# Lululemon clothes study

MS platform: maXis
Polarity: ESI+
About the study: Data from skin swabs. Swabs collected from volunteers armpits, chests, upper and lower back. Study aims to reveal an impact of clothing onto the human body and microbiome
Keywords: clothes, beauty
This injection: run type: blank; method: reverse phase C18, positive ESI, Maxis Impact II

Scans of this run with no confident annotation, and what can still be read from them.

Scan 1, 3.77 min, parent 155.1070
m/z 93.072 / 1100 (C7H9+ (loss of C2H6O2)); 95.087 / 3833 (C7H11+ (loss of C2H4O2)); 96.052 / 1133; 96.087 / 633; 97.064 / 1200 (C6H9O+ (loss of C3H6O)); 101.058 / 1133 (C5H9O2+ (loss of C4H6)); 109.103 / 1600 (C8H13+ (loss of CH2O2)); 119.085 / 1766 (C9H11+ (loss of 2 H2O)); 137.097 / 2534 (C9H13O+ (loss of H2O)); 155.107 / 9999 (precursor)
ID: The ion is C9H15O2+. Class: Lactones. A better scan would help confirm this. Estimated probability 0.97.

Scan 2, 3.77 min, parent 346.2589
m/z 107.087 / 1821 (C8H11+); 109.100 / 1532 (C8H13+); 155.110 / 1878; 193.158 / 3266; 209.154 / 1416; 211.169 / 3669 (C13H23O2+ (loss of C5H13NO3)); 227.164 / 1503 (C13H23O3+ (loss of C5H13NO2)); 293.211 / 5375 (C18H29O3+ (loss of 2 H2O + NH3)); 311.223 / 9999 (C18H31O4+ (loss of H2O + NH3)); 312.219 / 2254 (C17H30NO4+ (loss of CH6O))
ID: Best ion formula, uncertain: C18H36NO5+. Estimated probability 0.54.

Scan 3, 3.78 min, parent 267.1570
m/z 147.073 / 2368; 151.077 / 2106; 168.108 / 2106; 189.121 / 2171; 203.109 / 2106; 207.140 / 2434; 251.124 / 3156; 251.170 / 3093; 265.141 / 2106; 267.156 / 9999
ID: The ion is C15H23O4+. A better scan would help confirm this. Much of the strong signal is not assigned to this ion.

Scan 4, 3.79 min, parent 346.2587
m/z 97.066 / 1396 (C6H9O+); 141.093 / 1222; 155.107 / 1770 (C9H15O2+ (loss of C9H21NO3)); 163.108 / 1222; 211.170 / 1795 (C13H23O2+ (loss of C5H13NO3)); 291.190 / 1421; 293.205 / 2544; 309.211 / 1222; 311.221 / 9999 (C18H31O4+ (loss of H2O + NH3)); 312.228 / 1546
ID: Best ion formula, uncertain: C18H36NO5+. A better scan would help confirm this. Estimated probability 0.76.
Ranked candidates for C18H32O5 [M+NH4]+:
- CCCCCC1CCCCCC(O)CC(O)C(O)C=CC(=O)O1, p=14%
- something else, p=86%

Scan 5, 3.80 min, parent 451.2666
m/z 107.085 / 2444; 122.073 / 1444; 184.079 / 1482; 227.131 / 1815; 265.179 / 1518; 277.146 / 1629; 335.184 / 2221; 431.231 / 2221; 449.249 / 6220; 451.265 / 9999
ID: No formula scored well. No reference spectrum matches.

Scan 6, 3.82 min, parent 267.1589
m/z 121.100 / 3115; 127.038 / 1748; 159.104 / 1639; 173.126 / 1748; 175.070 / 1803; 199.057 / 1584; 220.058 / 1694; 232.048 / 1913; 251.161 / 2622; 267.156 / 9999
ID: Best ion formula, uncertain: C15H23O4+. Much of the strong signal is not assigned to this ion.

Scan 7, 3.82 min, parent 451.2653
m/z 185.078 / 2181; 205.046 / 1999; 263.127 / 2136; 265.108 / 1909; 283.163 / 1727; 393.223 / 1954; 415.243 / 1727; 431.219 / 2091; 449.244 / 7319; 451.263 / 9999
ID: Losses from the precursor: 2 H2O to 415.243. No formula scored well. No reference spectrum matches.

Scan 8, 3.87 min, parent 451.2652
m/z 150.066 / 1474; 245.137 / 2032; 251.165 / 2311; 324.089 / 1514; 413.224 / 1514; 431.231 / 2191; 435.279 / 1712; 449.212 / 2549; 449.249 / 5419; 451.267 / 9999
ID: No formula scored well. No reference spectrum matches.

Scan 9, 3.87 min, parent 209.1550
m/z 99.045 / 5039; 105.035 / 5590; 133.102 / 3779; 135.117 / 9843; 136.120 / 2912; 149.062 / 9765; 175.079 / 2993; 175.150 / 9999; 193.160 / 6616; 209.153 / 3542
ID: Best ion formula, uncertain: C13H21O2+. A better scan would help confirm this.

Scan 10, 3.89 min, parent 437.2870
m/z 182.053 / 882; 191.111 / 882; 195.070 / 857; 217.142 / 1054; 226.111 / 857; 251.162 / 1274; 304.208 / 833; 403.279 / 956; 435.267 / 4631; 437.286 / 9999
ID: Tentative formulas, best first: C20H41N2O8+, score 0.29. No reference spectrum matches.

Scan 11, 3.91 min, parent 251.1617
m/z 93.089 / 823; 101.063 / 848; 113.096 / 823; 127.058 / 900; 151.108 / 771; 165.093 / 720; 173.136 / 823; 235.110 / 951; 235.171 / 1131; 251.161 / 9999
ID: The ion is C15H23O3+. A better scan would help confirm this.

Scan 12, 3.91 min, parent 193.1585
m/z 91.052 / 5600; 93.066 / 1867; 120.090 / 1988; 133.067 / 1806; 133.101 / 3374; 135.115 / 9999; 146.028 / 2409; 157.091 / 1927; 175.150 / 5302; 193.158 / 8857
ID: C13H21O+; most likely C13H20O as [M+H]+. No structure assigned.

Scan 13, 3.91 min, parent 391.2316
m/z 171.102 / 2720 (C9H15O3+); 189.111 / 2925 (C9H17O4+); 203.128 / 3197 (C10H19O4+ (loss of C9H16O4)); 227.130 / 4419 (C12H19O4+ (loss of C7H16O4)); 231.122 / 5816 (C11H19O5+ (loss of C8H16O3)); 245.140 / 3469 (C12H21O5+ (loss of C7H14O3)); 262.118 / 3061; 355.213 / 2720 (C19H31O6+ (loss of 2 H2O)); 373.223 / 9999 (C19H33O7+ (loss of H2O)); 374.224 / 3638
ID: Best ion formula, uncertain: C19H35O8+.

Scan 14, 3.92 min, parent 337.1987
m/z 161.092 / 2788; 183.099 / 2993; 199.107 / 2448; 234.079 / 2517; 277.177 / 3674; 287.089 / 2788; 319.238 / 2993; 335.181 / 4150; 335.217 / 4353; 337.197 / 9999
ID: Best ion formula, uncertain: C15H25N6O3+. A better scan would help confirm this.

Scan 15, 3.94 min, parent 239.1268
m/z 83.050 / 407 (C5H7O+ (loss of C8H12O3)); 105.034 / 3105 (C7H5O+ (loss of C6H14O3)); 106.036 / 713; 133.106 / 478; 163.075 / 9999 (C10H11O2+ (loss of C3H8O2)); 164.079 / 1456; 168.064 / 407; 193.159 / 631; 205.124 / 366; 239.126 / 509 (precursor)
ID: C13H19O4+; most likely C13H18O4 as [M+H]+. No structure assigned. Class: Benzene and substituted derivatives. A better scan would help confirm this. Estimated probability 0.93.
Ranked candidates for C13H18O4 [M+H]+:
- 1-(2-hydroxypropoxy)propan-2-yl benzoate, CC(O)COCC(C)OC(=O)c1ccccc1, p=30%
- 3-(3-hydroxypropoxy)propyl benzoate, O=C(OCCCOCCCO)c1ccccc1, p=11%
- 2-(2-hydroxypropoxy)propyl benzoate, CC(O)COC(C)COC(=O)c1ccccc1, p=5%
- 1-(1-hydroxypropan-2-yloxy)propan-2-yl benzoate, CC(CO)OCC(C)OC(=O)c1ccccc1, p=5%
- 2-(1-hydroxypropan-2-yloxy)propyl benzoate, CC(CO)OC(C)COC(=O)c1ccccc1, p=3%
- something else, p=46%
